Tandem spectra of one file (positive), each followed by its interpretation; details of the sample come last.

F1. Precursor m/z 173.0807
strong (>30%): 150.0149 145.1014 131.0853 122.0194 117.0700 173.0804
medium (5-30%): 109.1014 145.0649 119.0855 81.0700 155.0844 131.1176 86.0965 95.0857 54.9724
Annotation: Small ions: 119.0855 C9H11+, 95.0857 C7H11+, 81.0700 C6H9+. No confident formula. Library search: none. tR 9.9 min.

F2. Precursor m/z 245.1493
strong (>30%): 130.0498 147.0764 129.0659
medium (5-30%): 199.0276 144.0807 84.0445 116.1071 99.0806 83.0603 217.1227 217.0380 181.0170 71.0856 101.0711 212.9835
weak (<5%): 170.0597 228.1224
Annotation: [M+H]+ of C11H20N2O4; probably hexanoylglutamine, CCCCCC(=O)NC(CCC(N)=O)C(=O)O or a near isomer. tR 9.9 min.
Peak assignments: m/z 71.0856 C5H11+ (C6H10N2O4 lost); m/z 83.0603 C4H7N2+ (C7H14O4 lost); m/z 84.0445 C4H6NO+ (C7H15NO3 lost); m/z 99.0806 C6H11O+ (C5H10N2O3 lost); m/z 101.0711 C4H9N2O+ (C7H12O3 lost); m/z 116.1071 C6H14NO+ (C5H7NO3 lost); m/z 129.0659 C5H9N2O2+ (C6H12O2 lost); m/z 130.0498 C5H8NO3+ (C6H13NO lost); m/z 144.0807 C10H10N+ (CH11NO4 lost); m/z 147.0764 C5H11N2O3+ (C6H10O lost); m/z 228.1224 C11H18NO4+ (NH3 lost)
Chance of each structure for C11H20N2O4 [M+H]+: hexanoylglutamine, CCCCCC(=O)NC(CCC(N)=O)C(=O)O 0.33; isocaproylglutamine, CC(C)CCC(=O)NC(CCC(N)=O)C(=O)O 0.07; something else 0.60

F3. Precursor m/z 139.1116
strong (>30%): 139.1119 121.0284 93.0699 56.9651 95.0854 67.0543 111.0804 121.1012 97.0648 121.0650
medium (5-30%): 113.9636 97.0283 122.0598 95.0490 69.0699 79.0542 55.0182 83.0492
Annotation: Likely formula C9H14O ([M+H]+, ion C9H15O+). tR 9.9 min.
Peak assignments: m/z 55.0182 C3H3O+ (C6H12 lost); m/z 67.0543 C5H7+ (C4H8O lost); m/z 69.0699 C5H9+ (C4H6O lost); m/z 79.0542 C6H7+ (C3H8O lost); m/z 83.0492 C5H7O+ (C4H8 lost); m/z 93.0699 C7H9+ (C2H6O lost); m/z 95.0490 C6H7O+ (C3H8 lost); m/z 95.0854 C7H11+ (C2H4O lost); m/z 97.0648 C6H9O+ (C3H6 lost); m/z 111.0804 C7H11O+ (C2H4 lost); m/z 121.1012 C9H13+ (H2O lost); m/z 139.1119 C9H15O+ precursor

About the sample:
Sample origin: Homo sapiens
Method: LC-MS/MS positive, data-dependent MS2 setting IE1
Material: urine
Treatment: nonsmokers
Data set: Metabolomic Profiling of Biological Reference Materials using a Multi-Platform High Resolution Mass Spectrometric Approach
